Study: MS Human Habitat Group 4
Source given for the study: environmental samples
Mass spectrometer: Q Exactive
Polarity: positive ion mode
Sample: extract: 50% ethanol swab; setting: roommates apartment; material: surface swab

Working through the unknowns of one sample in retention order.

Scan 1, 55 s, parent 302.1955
strong (>30%): 102.092 [C5H12NO+] 302.196 [precursor]
medium (5-30%): 123.117 [C9H15+] 137.060 [C8H9O2+] 187.096 [C9H15O4+] 81.070 [C6H9+] 103.095
weak (<5%): 84.081 [C5H10N+] 124.120 128.107 203.022 86.097 121.966 215.089 141.055 172.060 184.169 112.076 221.033 85.065 95.049 99.044 159.113 95.086 183.998 97.065
Tentatively CC1(C)CC(OC(=O)CCC(=O)O)CC(C)(C)N1CCO (C15H27NO5, [M+H]+). Confidence 0.64.
Candidates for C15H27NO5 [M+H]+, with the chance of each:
- CC1(C)CC(OC(=O)CCC(=O)O)CC(C)(C)N1CCO (0.64)
- CC1(C)CC(O)CC(C)(C)N1CCOC(=O)CCC(=O)O (0.05)
- CCON1C(C)(C)CC(OC(=O)CCC(=O)O)CC1(C)C (0.04)
- CC(O)N1C(C)(C)CC(OC(=O)CCC(=O)O)CC1(C)C (0.03)
- something else (0.24)

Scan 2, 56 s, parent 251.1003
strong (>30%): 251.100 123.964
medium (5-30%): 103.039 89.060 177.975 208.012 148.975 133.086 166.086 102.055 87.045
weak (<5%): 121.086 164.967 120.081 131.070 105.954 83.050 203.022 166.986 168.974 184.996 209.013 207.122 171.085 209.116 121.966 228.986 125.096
Tentative composition C10H16N2NaO4+. A better scan would help confirm this.

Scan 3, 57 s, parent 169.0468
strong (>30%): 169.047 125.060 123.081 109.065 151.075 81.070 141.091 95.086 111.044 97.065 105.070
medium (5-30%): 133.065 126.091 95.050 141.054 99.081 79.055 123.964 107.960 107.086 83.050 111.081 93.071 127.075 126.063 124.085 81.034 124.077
C6H10NaO4+; most likely C6H10O4 as [M+Na]+. No structure assigned. Some main peaks are unassigned, so the spectrum may be mixed.

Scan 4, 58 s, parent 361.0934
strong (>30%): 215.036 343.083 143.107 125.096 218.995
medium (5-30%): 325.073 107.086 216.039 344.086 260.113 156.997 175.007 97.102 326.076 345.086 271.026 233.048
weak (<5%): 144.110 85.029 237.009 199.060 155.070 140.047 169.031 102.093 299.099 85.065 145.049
Losses from the precursor: H2O to 343.083, 2 H2O to 325.073, C6H10O4 to 215.036. By mass alone: 143.107 C8H15O2+, 125.096 C8H13O+, 107.086 C8H11+, 97.102 C7H13+.

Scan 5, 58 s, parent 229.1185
strong (>30%): 183.113 [C9H15N2O2+ (loss of CH2O2)] 169.086 [C9H13O3+ (loss of CH4N2O)] 84.045 [C4H6NO+] 118.086 [C5H12NO2+] 151.075 [C9H11O2+ (loss of CH6N2O2)] 184.097 [C9H14NO3+ (loss of CH3NO)]
medium (5-30%): 138.091 [C8H12NO+ (loss of C2H5NO3)] 86.097 [C5H12N+] 212.091 [C10H14NO4+ (loss of NH3)] 229.119 [precursor] 166.086 [C9H12NO2+ (loss of CH5NO2)] 116.071 [C5H10NO2+] 184.116 125.060 [C7H9O2+] 150.091 [C9H12NO+ (loss of CH5NO3)] 168.102 [C9H14NO2+ (loss of CH3NO2)] 97.065 [C6H9O+] 170.089 123.080 [C8H11O+] 133.065 [C9H9O+ (loss of CH8N2O3)] 155.117 [C8H15N2O+ (loss of C2H2O3)] 203.022 105.070 [C8H9+]
weak (<5%): 167.070 [C9H11O3+ (loss of CH6N2O)] 152.079 109.065 [C7H9O+] 211.109 101.060
C10H17N2O4+; most likely C10H16N2O4 as [M+H]+. No structure assigned. A better scan would help confirm this. Confidence 0.71.

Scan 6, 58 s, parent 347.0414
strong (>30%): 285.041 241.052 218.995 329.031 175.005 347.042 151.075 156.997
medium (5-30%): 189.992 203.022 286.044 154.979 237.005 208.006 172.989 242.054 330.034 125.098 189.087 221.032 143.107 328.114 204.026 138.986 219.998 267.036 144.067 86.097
Losses from the precursor: H2O to 329.031. By mass alone: 143.107 C8H15O2+, 86.097 C5H12N+. Candidate ion formulas, none certain: C12H10F3N4O3S+ (score 0.11, explains 83%).

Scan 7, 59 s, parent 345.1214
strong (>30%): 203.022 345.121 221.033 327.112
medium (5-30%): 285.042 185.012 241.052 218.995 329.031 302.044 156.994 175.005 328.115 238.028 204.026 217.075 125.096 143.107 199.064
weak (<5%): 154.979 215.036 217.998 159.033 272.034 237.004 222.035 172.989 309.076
Losses from the precursor: H2O to 327.112. By mass alone: 143.107 C8H15O2+, 125.096 C8H13O+.

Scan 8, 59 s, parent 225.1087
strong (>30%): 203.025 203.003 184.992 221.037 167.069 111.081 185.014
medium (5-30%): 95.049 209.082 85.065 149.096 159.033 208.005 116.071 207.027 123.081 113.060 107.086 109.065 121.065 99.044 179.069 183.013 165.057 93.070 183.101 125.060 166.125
By mass alone: 116.071 C5H10NO2+, 113.060 C6H9O2+, 111.081 C7H11O+, 99.044 C5H7O2+, 85.065 C5H9O+.
